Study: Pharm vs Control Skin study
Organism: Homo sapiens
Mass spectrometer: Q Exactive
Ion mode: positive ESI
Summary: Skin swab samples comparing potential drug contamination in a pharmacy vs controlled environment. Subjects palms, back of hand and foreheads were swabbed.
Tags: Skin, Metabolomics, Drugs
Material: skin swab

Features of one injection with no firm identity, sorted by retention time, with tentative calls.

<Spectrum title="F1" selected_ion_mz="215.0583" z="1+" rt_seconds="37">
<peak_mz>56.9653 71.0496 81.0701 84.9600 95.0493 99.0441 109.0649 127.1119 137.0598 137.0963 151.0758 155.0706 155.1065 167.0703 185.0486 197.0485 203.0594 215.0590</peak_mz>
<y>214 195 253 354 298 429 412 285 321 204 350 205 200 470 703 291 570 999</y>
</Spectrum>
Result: Neutral losses: H2O to 197.0485, CH2O to 185.0486. By mass alone: 151.0758 C9H11O2+, 137.0598 C8H9O2+, 109.0649 C7H9O+, 99.0441 C5H7O2+, 95.0493 C6H7O+, 81.0701 C6H9+, 71.0496 C4H7O+. Formula: undetermined. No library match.

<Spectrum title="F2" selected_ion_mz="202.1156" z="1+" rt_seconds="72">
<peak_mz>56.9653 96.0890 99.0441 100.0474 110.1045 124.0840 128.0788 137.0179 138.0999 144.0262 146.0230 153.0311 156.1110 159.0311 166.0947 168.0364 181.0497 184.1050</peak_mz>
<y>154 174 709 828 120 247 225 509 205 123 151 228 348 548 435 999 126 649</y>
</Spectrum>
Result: Composition C10H17O4+; not identified further. The selected precursor is its M+1 isotope peak.

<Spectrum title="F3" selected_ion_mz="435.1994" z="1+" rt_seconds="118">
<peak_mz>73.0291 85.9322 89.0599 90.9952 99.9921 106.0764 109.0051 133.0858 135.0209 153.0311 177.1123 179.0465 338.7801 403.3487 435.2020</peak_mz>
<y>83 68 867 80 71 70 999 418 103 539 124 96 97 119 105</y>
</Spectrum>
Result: Candidate ion formulas, none certain: C21H32NaO8+ (72% of fragment height); C18H36KO9+ (72% of fragment height). If right, neutral C21H32O8, [M+Na]+. If C21H32NaO8+: main product ions: 177.1123 C8H17O4+, 153.0311 C9H6NaO+, 133.0858 C6H13O3+, 89.0599 C4H9O2+, 73.0291 C3H5O2+. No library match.
